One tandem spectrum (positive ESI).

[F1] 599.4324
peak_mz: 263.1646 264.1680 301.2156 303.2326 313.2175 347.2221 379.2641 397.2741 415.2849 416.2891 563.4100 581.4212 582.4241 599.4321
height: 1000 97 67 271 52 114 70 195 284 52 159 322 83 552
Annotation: No formula scored well. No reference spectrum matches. Retention 453 s.

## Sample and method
Organism: Euphorbiaceae
Acquired on: Q-Exactive Plus
Preparation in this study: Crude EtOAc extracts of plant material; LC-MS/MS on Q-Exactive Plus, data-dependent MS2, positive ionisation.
Extract: ethyl acetate
Material: plant crude extract
Setting: New Caledonia
Method: Q-Exactive Plus, ddMS2, positive mode
Study: New Caledonian Euphorbiaceae part2
Accession: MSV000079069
